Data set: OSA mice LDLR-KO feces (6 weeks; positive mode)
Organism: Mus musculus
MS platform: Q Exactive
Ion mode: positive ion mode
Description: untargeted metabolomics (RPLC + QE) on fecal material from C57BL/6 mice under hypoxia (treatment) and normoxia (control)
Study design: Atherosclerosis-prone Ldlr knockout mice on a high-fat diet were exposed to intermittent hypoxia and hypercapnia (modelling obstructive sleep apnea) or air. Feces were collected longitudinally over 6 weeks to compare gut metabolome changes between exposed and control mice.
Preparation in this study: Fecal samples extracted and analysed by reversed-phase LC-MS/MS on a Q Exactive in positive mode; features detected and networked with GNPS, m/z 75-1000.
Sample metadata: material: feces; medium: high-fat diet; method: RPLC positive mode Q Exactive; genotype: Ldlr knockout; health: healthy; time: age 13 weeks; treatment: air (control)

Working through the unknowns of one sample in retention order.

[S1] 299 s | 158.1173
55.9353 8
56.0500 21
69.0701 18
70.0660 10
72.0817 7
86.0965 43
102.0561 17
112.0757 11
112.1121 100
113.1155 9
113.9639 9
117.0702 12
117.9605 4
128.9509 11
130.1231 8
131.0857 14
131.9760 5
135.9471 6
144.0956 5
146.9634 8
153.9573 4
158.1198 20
Fragments: 112.1121 C7H14N+, 86.0965 C5H12N+, 69.0701 C5H9+, 56.0500 C3H6N+. C8H16NO2+; most likely C8H15NO2 as [M+H]+. No structure assigned.
Ranked candidates for C8H15NO2 [M+H]+: 0.09 2-methyl-4-(2-methylpropyl)-1,3-oxazolidin-5-one, CC(C)CC1NC(C)OC1=O | 0.05 2-(ethenylamino)-4-methylpentanoic acid, C=CNC(CC(C)C)C(=O)O | 0.86 other

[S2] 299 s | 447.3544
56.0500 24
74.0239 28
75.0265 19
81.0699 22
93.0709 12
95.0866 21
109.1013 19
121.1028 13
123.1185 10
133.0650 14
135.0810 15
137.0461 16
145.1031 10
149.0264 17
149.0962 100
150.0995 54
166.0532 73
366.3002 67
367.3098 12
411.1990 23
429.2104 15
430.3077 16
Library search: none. Formula: undetermined. Small ions: 81.0699 C6H9+, 74.0239 C2H4NO2+, 56.0500 C3H6N+.

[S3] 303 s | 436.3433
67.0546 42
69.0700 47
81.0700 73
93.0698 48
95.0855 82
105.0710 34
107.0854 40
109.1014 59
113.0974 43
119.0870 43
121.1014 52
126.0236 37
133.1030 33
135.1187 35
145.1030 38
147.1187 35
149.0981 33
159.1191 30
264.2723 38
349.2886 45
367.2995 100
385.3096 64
Assigned ions: 121.1014 C9H13+, 109.1014 C8H13+, 95.0855 C7H11+, 81.0700 C6H9+. Best ion formula, uncertain: C26H46NO4+.
